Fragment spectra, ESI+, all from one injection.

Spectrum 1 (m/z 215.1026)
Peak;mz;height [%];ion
1;72.0815;100;C4H10N+
2;157.0254;23;C5H5N2O4+ (C4H10 lost)
3;176.9387;19;
4;84.9602;17;
5;169.0970;17;C8H13N2O2+ (CH2O2 lost)
6;194.9479;8;
7;158.9279;6;
8;132.0041;5;
9;90.9479;4;
10;55.0549;4;
Best ion formula, uncertain: C9H15N2O4+. The call may need more than this one scan. Confidence 0.63. It comes off at 2.3 min.
Structure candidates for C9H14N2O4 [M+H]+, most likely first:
- CC(C)C(NC(=O)C=CC(N)=O)C(=O)O (in silico) 0.08
- CC(C)C(N=C(N)C=CC(=O)O)C(=O)O 0.04
- not listed 0.88

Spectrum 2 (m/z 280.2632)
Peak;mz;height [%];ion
1;81.0705;100;C6H9+
2;280.2632;98;precursor
3;95.0859;88;C7H11+
4;109.1014;82;C8H13+
5;245.2257;69;
6;83.0862;66;C6H11+
7;69.0706;57;C5H9+
8;67.0549;56;C5H7+
9;263.2377;53;C18H31O+ (NH3 lost)
10;123.1170;40;C9H15+
11;133.1008;35;C10H13+
12;121.1016;35;C9H13+
13;97.1015;33;C7H13+
14;55.0550;32;C4H7+
15;107.0859;29;C8H11+
16;147.1170;28;C11H15+
17;161.1324;26;
18;57.0706;24;C4H9+
19;111.1174;23;C8H15+
20;119.0858;22;C9H11+
21;135.1171;20;C10H15+
22;100.0762;20;C5H10NO+
23;179.1794;20;C13H23+
24;165.1639;19;C12H21+
25;149.1323;19;C11H17+
26;93.0704;18;C7H9+
27;137.1324;16;C10H17+
28;111.0810;14;C7H11O+
A weak lead: FA 18:2 amide, C18H33NO, [M+H]+. Confidence 0.59. It comes off at 7.7 min.

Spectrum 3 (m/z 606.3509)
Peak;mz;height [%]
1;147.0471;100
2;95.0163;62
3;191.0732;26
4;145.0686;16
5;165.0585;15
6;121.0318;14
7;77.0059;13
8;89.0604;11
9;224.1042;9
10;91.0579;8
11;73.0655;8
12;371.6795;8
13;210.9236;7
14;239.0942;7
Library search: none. No formula scored well. By mass alone: 89.0604 C4H9O2+, 73.0655 C4H9O+. It comes off at 7.2 min.

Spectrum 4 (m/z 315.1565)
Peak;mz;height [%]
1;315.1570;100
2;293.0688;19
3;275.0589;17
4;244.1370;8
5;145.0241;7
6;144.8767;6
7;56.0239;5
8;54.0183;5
Best ion formula, uncertain: C17H24NaO4+. Another ion of the same compound would help confirm this. It comes off at 5.9 min.

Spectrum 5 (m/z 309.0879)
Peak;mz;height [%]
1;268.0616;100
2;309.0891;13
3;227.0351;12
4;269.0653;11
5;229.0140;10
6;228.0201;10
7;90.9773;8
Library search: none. Ranked ion formulas (unconfirmed): C14H14FN2O5+, score 0.14. It comes off at 11.8 min.

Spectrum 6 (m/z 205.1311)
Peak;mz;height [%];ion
1;205.1310;100;precursor
2;178.1201;64;C9H17NNaO+ (HCN lost)
3;113.9638;16;
4;131.9739;6;
5;84.9602;5;
6;179.1247;3;
7;126.0378;3;
8;154.9903;3;
9;72.9380;2;
10;89.0049;2;
Best ion formula, uncertain: C10H18N2NaO+. Confidence 0.79. It comes off at 3.4 min.

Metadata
Organism or sample type: Rattus norvegicus
MS platform: Q Exactive
Run details: method: C18 reverse phase, positive mode, Q Exactive; sleep: ad libitum; extract: methanol-water methanol-water (4:1); material: blood plasma; strain: Sprague Dawley; time: time point 4; treatment: prebiotic diet (GOS and polydextrose); latitude and longitude as deposited: 42.06 N, 87.67 W
Project: ONR Primary - Stool and Plasma
